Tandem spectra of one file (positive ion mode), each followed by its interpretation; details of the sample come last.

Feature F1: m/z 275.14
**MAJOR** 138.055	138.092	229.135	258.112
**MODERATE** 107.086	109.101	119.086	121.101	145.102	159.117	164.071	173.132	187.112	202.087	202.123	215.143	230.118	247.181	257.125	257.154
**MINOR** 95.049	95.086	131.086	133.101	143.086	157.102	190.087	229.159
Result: By mass alone: 173.132 C13H17+, 159.117 C12H15+, 138.092 C8H12NO+, 138.055 C7H8NO2+, 121.101 C9H13+, 119.086 C9H11+, 109.101 C8H13+, 107.086 C8H11+. No confident formula. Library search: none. Eluted at 7.2 min.

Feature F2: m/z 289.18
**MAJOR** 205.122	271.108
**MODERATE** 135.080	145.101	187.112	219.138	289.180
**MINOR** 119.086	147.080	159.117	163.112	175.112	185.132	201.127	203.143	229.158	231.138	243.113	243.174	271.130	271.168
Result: By mass alone: 135.080 C9H11O+. No confident formula. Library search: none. Eluted at 7.0 min.

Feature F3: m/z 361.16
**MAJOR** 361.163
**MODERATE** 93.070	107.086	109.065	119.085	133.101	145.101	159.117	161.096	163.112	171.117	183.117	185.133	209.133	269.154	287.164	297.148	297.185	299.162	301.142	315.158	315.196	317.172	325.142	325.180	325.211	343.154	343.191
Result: Likely calcium adduct ion: CaC15H31NO4S+. Confidence 0.56. Eluted at 7.1 min.

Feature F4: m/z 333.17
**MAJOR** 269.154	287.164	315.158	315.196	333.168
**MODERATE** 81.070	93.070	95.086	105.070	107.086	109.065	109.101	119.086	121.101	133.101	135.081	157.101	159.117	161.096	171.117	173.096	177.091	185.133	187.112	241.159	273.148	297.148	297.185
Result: By mass alone: 171.117 C13H15+, 159.117 C12H15+, 157.101 C12H13+, 135.081 C9H11O+, 121.101 C9H13+, 119.086 C9H11+, 109.101 C8H13+, 109.065 C7H9O+, 107.086 C8H11+, 105.070 C8H9+, 95.086 C7H11+, 93.070 C7H9+, 81.070 C6H9+. No confident formula. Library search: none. Eluted at 7.4 min.

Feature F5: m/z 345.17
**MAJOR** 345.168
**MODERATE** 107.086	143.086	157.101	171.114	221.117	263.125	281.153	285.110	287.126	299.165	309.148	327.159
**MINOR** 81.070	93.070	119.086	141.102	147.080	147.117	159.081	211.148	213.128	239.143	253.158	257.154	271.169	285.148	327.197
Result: By mass alone: 157.101 C12H13+, 147.117 C11H15+, 143.086 C11H11+, 141.102 C7H13N2O+, 119.086 C9H11+, 107.086 C8H11+, 93.070 C7H9+, 81.070 C6H9+. No confident formula. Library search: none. Eluted at 6.9 min.

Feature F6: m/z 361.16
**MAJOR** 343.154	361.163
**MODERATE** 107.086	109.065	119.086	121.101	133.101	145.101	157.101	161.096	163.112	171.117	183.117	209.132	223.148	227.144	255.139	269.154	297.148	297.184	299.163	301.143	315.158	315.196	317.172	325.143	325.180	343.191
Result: Likely calcium adduct ion: CaC15H31NO4S+. Confidence 0.56. Eluted at 7.0 min.

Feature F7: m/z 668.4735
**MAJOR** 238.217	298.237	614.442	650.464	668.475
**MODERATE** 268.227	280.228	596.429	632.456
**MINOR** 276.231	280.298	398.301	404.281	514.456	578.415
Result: No confident formula. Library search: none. Eluted at 7.4 min.

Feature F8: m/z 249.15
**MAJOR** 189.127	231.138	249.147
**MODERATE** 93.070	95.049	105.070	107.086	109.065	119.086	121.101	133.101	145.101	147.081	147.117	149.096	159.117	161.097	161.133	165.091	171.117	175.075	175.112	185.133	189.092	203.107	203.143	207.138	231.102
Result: By mass alone: 171.117 C13H15+, 161.133 C12H17+, 159.117 C12H15+, 149.096 C10H13O+, 147.117 C11H15+, 121.101 C9H13+, 119.086 C9H11+, 109.065 C7H9O+, 107.086 C8H11+, 105.070 C8H9+, 95.049 C6H7O+, 93.070 C7H9+. No confident formula. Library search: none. Eluted at 7.4 min.

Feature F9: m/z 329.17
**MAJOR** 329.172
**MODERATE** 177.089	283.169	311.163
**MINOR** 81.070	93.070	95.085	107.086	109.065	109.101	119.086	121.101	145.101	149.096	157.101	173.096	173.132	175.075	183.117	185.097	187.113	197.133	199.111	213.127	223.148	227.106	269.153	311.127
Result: By mass alone: 173.132 C13H17+, 157.101 C12H13+, 121.101 C9H13+, 119.086 C9H11+, 109.101 C8H13+, 109.065 C7H9O+, 107.086 C8H11+, 95.085 C7H11+, 93.070 C7H9+, 81.070 C6H9+. No confident formula. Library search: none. Eluted at 7.5 min.

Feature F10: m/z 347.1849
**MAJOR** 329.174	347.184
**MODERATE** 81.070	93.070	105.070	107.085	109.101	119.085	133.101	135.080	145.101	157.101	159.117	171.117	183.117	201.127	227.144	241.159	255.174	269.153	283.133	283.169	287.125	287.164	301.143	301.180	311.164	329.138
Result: By mass alone: 171.117 C13H15+, 159.117 C12H15+, 157.101 C12H13+, 135.080 C9H11O+, 119.085 C9H11+, 109.101 C8H13+, 107.085 C8H11+, 105.070 C8H9+, 93.070 C7H9+, 81.070 C6H9+. No confident formula. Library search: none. Eluted at 7.3 min.

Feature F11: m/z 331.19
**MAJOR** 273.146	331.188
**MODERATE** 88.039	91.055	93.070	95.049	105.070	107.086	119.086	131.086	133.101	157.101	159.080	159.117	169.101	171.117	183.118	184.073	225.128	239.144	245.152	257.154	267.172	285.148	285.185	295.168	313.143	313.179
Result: By mass alone: 171.117 C13H15+, 169.101 C13H13+, 159.117 C12H15+, 157.101 C12H13+, 131.086 C10H11+, 119.086 C9H11+, 107.086 C8H11+, 105.070 C8H9+, 95.049 C6H7O+, 93.070 C7H9+, 91.055 C7H7+, 88.039 C3H6NO2+. No confident formula. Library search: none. Eluted at 6.9 min.

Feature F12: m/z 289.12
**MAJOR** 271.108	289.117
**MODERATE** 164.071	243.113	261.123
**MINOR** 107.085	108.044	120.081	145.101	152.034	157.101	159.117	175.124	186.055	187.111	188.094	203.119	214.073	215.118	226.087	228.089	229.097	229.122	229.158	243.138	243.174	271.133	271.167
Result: By mass alone: 157.101 C12H13+, 120.081 C8H10N+, 108.044 C6H6NO+, 107.085 C8H11+. No confident formula. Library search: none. Eluted at 6.9 min.

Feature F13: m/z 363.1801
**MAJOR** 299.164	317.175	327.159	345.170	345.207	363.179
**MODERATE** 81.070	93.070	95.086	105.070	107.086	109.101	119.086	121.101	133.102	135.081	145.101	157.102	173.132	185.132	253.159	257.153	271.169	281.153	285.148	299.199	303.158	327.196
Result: By mass alone: 173.132 C13H17+, 157.102 C12H13+, 135.081 C9H11O+, 121.101 C9H13+, 119.086 C9H11+, 109.101 C8H13+, 107.086 C8H11+, 105.070 C8H9+, 95.086 C7H11+, 93.070 C7H9+, 81.070 C6H9+. No confident formula. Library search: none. Eluted at 7.3 min.

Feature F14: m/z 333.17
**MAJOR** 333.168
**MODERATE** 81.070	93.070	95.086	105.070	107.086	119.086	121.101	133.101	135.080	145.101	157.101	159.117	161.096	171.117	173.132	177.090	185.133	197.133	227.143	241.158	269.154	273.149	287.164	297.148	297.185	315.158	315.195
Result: By mass alone: 173.132 C13H17+, 171.117 C13H15+, 159.117 C12H15+, 157.101 C12H13+, 135.080 C9H11O+, 121.101 C9H13+, 119.086 C9H11+, 107.086 C8H11+, 105.070 C8H9+, 95.086 C7H11+, 93.070 C7H9+, 81.070 C6H9+. No confident formula. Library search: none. Eluted at 7.1 min.

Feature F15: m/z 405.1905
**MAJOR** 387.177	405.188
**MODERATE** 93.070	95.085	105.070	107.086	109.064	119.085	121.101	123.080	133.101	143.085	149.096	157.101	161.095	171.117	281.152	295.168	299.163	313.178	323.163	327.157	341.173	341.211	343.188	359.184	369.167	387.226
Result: By mass alone: 171.117 C13H15+, 157.101 C12H13+, 149.096 C10H13O+, 143.085 C11H11+, 121.101 C9H13+, 119.085 C9H11+, 107.086 C8H11+, 105.070 C8H9+, 95.085 C7H11+, 93.070 C7H9+. No confident formula. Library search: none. Eluted at 7.1 min.

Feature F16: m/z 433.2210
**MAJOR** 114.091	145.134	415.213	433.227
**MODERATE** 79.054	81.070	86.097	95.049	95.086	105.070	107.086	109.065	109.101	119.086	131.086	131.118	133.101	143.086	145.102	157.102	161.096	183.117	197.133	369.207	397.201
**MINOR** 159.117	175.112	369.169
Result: By mass alone: 157.102 C12H13+, 145.134 C7H17N2O+, 143.086 C11H11+, 131.118 C6H15N2O+, 131.086 C10H11+, 119.086 C9H11+, 114.091 C6H12NO+, 109.101 C8H13+, 109.065 C7H9O+, 107.086 C8H11+, 105.070 C8H9+, 95.086 C7H11+, 95.049 C6H7O+, 86.097 C5H12N+, 81.070 C6H9+, 79.054 C6H7+. Possible markers: 86.097 (leucine or isoleucine immonium). No confident formula. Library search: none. Eluted at 7.2 min.

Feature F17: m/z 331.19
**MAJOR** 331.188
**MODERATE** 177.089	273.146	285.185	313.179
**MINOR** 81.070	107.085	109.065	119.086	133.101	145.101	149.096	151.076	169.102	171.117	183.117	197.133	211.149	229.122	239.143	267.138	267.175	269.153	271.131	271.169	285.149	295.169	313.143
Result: By mass alone: 171.117 C13H15+, 169.102 C13H13+, 151.076 C9H11O2+, 149.096 C10H13O+, 119.086 C9H11+, 109.065 C7H9O+, 107.085 C8H11+, 81.070 C6H9+. No confident formula. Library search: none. Eluted at 7.3 min.

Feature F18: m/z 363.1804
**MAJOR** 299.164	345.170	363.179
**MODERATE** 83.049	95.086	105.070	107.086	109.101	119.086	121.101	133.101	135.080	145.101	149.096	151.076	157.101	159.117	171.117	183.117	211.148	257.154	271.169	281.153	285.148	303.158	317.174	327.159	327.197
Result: By mass alone: 171.117 C13H15+, 159.117 C12H15+, 157.101 C12H13+, 149.096 C10H13O+, 135.080 C9H11O+, 121.101 C9H13+, 119.086 C9H11+, 109.101 C8H13+, 107.086 C8H11+, 105.070 C8H9+, 95.086 C7H11+, 83.049 C5H7O+. No confident formula. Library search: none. Eluted at 7.4 min.

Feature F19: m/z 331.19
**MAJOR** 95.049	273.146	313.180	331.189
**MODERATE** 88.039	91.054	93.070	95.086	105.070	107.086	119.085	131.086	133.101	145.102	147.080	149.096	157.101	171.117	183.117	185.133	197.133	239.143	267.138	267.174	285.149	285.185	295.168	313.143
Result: By mass alone: 171.117 C13H15+, 157.101 C12H13+, 149.096 C10H13O+, 131.086 C10H11+, 119.085 C9H11+, 107.086 C8H11+, 105.070 C8H9+, 95.086 C7H11+, 95.049 C6H7O+, 93.070 C7H9+, 91.054 C7H7+, 88.039 C3H6NO2+. No confident formula. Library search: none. Eluted at 6.8 min.

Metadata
Source given for the study: environmental samples
Acquired on: Q Exactive
Material: seawater dissolved organic matter
Method: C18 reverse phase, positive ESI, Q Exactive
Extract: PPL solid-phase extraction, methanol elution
Latitude and longitude as deposited: 34.85 N, 121.44 W
Study: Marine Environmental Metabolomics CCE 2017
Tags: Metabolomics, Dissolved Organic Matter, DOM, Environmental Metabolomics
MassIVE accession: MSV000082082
